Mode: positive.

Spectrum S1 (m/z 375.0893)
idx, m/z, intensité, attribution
1, 97.0248, 6, C3H6NaO2+
2, 121.1115, 3, 
3, 127.0001, 3, 
4, 127.0389, 7, C6H7O3+
5, 127.0663, 4, 
6, 129.0520, 14, C4H10NaO3+
7, 137.0582, 3, 
8, 147.0428, 84, C9H7O2+
9, 148.0462, 9, 
10, 149.0466, 4, 
11, 158.9956, 5, 
12, 163.0361, 14, 
13, 164.0402, 6, 
14, 168.0301, 3, 
15, 187.0232, 3, C7H7O6+
16, 193.1497, 3, 
17, 195.1222, 4, 
18, 199.1016, 3, 
19, 202.1292, 3, 
20, 206.0492, 5, 
21, 216.9719, 3, 
22, 233.0245, 5, C6H10NaO8+
23, 266.9940, 3, 
24, 271.0359, 6, 
25, 271.1044, 3, 
26, 288.0555, 3, 
27, 289.0519, 24, 
28, 291.0412, 3, 
29, 291.0628, 6, 
30, 328.1682, 5, 
31, 339.8556, 3, 
32, 348.0458, 3, 
33, 357.1331, 4, 
34, 373.1457, 4, 
35, 373.2249, 3, 
36, 375.0875, 100, C13H20NaO11+ (precursor)
-> C13H20NaO11+; most likely C13H20O11 as [M+Na]+. No structure assigned. A better scan would help confirm this. Confidence 0.83. Eluted at 1.2 min.
Possible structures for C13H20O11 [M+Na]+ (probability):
0.12 CC(C)(OC1OC(COC(=O)CC(=O)O)C(O)C(O)C1O)C(=O)O (in silico)
0.88 not listed

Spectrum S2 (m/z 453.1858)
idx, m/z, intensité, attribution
1, 104.0670, 1, 
2, 122.0718, 2, 
3, 123.0439, 2, C7H7O2+
4, 127.0362, 2, 
5, 142.0614, 1, 
6, 145.0275, 2, C9H5O2+
7, 151.0555, 1, 
8, 156.0582, 1, 
9, 160.0748, 27, C10H10NO+
10, 161.0786, 5, 
11, 167.1089, 1, 
12, 172.0914, 1, 
13, 174.9931, 1, 
14, 177.0542, 10, C10H9O3+
15, 179.0637, 2, C5H11N2O5+
16, 183.0193, 1, 
17, 200.0418, 2, 
18, 200.0693, 1, C12H10NO2+
19, 202.0906, 3, 
20, 205.1299, 7, 
21, 223.0712, 1, C10H11N2O4+
22, 236.0044, 1, 
23, 246.0924, 2, 
24, 247.0953, 1, C14H15O4+
25, 280.0153, 2, 
26, 281.0292, 1, C12H9O8+
27, 317.1083, 1, 
28, 324.0635, 2, 
29, 335.1245, 2, C16H19N2O6+
30, 364.1411, 2, 
31, 369.0877, 2, C15H17N2O9+ (loss of C6H12)
32, 406.0644, 1, 
33, 408.1357, 1, 
34, 409.1667, 2, 
35, 409.2076, 2, 
36, 453.1848, 100, C21H29N2O9+ (precursor)
-> C21H29N2O9+; most likely C21H28N2O9 as [M+H]+. No structure assigned. A better scan would help confirm this. Confidence 0.90. Eluted at 1.3 min.
Possible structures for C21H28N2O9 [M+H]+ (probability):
0.10 CN(C)CCc1c[nH]c2ccc(OC3OC(COC(=O)CC(=O)O)C(O)C(O)C3O)cc12 (in silico)
0.05 CN(C)CCc1c[nH]c2cccc(OC3OC(COC(=O)CC(=O)O)C(O)C(O)C3O)c12 (in silico)
0.85 not listed

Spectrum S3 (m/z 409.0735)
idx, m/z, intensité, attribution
1, 85.0317, 3, 
2, 86.0952, 4, 
3, 98.9785, 2, 
4, 117.0305, 3, C6H6NaO+
5, 125.0937, 3, 
6, 127.0383, 6, C6H7O3+
7, 136.0609, 38, 
8, 141.0835, 3, 
9, 145.0289, 20, C9H5O2+
10, 146.0328, 2, 
11, 146.0588, 3, 
12, 149.0239, 3, C8H5O3+
13, 149.0613, 5, 
14, 151.1097, 3, 
15, 162.0543, 4, 
16, 177.0525, 64, 
17, 178.0567, 14, 
18, 199.0362, 28, 
19, 200.0977, 3, 
20, 207.0214, 3, 
21, 215.0155, 4, 
22, 219.0212, 6, 
23, 232.2812, 3, 
24, 233.0265, 35, 
25, 234.0325, 3, 
26, 237.0272, 3, 
27, 250.1080, 3, 
28, 255.0363, 3, 
29, 257.0276, 3, C10H9O8+
30, 271.0399, 4, C9H12NaO8+
31, 307.1046, 4, 
32, 367.0985, 10, 
33, 389.0251, 3, 
34, 391.0759, 3, 
35, 407.1359, 4, 
36, 409.0746, 100, C16H18NaO11+ (precursor)
-> Likely O-Feruloylgalactaric acid, COc1cc(C=CC(=O)OC(C(=O)O)C(O)C(O)C(O)C(=O)O)ccc1O (C16H18O11, [M+Na]+). Likely class: Organooxygen compounds. Confidence 0.80. Eluted at 1.4 min.
Possible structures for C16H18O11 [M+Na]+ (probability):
0.80 O-Feruloylgalactaric acid, COc1cc(C=CC(=O)OC(C(=O)O)C(O)C(O)C(O)C(=O)O)ccc1O
0.20 not listed

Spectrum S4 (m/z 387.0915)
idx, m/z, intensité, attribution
1, 145.0273, 18, C9H5O2+
2, 177.0538, 100, C10H9O3+
3, 178.0561, 10, 
-> Tentatively O-Feruloylgalactaric acid, COc1cc(C=CC(=O)OC(C(=O)O)C(O)C(O)C(O)C(=O)O)ccc1O (C16H18O11, [M+H]+). Confidence 0.50. Eluted at 1.4 min.
Possible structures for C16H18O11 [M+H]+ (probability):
0.50 O-Feruloylgalactaric acid, COc1cc(C=CC(=O)OC(C(=O)O)C(O)C(O)C(O)C(=O)O)ccc1O
0.50 not listed

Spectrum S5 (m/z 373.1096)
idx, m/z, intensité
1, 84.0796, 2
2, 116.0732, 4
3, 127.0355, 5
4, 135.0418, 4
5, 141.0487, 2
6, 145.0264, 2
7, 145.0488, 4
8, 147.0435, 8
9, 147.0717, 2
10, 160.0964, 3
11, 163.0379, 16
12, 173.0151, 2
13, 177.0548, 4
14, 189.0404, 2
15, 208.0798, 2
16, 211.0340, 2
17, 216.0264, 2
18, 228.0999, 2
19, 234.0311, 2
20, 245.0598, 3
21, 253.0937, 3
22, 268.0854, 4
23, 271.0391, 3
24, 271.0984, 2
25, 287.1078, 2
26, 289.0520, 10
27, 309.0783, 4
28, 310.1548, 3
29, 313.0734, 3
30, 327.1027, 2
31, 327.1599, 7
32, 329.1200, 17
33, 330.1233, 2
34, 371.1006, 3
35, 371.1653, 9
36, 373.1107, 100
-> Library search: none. Formula: undetermined. Losses from the precursor: CO2 to 329.1200, CH2O2 to 327.1027, C3H2O3 to 287.1078. Low-mass fragments fit 84.0796 C5H10N+. Eluted at 1.3 min.

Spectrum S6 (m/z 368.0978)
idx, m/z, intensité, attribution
1, 81.0320, 13, C5H5O+
2, 85.0279, 87, C4H5O2+
3, 86.0979, 9, 
4, 87.0055, 10, C3H3O3+
5, 87.0445, 9, C4H7O2+
6, 97.0285, 16, C5H5O2+
7, 99.0416, 9, 
8, 105.0176, 92, C3H5O4+
9, 109.0272, 40, C6H5O2+
10, 119.1270, 10, 
11, 127.0377, 100, C6H7O3+
12, 145.0285, 18, C9H5O2+
13, 145.0488, 78, C6H9O4+
14, 146.0526, 9, 
15, 147.0273, 20, C5H7O5+
16, 149.0590, 9, C9H9O2+
17, 150.0618, 9, 
18, 159.0293, 38, 
19, 177.0551, 70, C10H9O3+
20, 178.0518, 36, 
21, 195.0622, 11, C10H11O4+
22, 203.0208, 9, 
23, 206.0410, 60, 
24, 213.0360, 13, C9H9O6+
25, 217.0511, 28, 
26, 225.0311, 11, 
27, 231.0490, 85, C9H11O7+
28, 244.1168, 9, 
29, 249.0593, 76, C9H13O8+
30, 250.0829, 9, 
31, 266.0912, 14, 
32, 317.0941, 11, 
33, 335.0774, 14, 
34, 353.0896, 65, 
35, 366.1718, 13, 
36, 368.0975, 12, C16H18NO9+ (precursor)
-> C16H18NO9+; most likely C16H17NO9 as [M+H]+. No structure assigned. A better scan would help confirm this. Confidence 0.92. Eluted at 1.3 min.
Possible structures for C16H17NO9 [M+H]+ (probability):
0.15 Xanthurenate-8-O-glucoside, O=C(O)c1cc(O)c2cccc(OC3OC(CO)C(O)C(O)C3O)c2n1
0.85 not listed

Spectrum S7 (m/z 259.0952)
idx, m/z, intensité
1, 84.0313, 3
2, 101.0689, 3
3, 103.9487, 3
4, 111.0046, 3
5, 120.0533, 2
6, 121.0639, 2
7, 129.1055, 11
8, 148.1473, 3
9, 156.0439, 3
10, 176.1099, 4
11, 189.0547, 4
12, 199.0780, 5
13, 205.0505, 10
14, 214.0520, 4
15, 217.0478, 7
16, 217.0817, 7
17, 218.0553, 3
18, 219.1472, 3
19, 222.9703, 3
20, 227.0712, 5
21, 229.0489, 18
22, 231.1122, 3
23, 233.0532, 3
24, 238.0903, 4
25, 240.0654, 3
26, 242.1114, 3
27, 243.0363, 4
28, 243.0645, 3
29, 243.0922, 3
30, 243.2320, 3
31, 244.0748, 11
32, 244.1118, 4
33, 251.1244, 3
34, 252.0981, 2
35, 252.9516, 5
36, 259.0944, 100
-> Best ion formula, uncertain: C15H15O4+. Eluted at 1.2 min.

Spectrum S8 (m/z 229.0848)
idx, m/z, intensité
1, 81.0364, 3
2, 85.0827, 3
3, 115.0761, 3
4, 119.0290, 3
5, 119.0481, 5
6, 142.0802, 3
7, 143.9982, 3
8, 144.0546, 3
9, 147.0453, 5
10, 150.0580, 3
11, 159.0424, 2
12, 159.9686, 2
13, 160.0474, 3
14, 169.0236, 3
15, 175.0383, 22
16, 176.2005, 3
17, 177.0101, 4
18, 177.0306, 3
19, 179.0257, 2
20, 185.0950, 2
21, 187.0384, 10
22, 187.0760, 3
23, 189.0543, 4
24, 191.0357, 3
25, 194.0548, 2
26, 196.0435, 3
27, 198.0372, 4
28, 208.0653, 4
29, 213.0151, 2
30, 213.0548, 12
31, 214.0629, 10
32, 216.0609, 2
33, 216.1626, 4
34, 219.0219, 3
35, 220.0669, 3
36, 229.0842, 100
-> Ion formula C14H13O3+; adduct and structure open. Eluted at 1.2 min.

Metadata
Organism or sample type: Citrus sinensis
MS platform: maXis 4G
Preparation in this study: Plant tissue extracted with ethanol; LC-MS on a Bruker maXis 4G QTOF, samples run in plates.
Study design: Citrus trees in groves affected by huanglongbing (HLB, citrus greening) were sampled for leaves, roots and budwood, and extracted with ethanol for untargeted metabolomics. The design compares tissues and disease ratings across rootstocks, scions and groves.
Material: Budwood
Genotype: rootstock: Swingle
Strain: Valencia
Hlb disease rating: 5
Study: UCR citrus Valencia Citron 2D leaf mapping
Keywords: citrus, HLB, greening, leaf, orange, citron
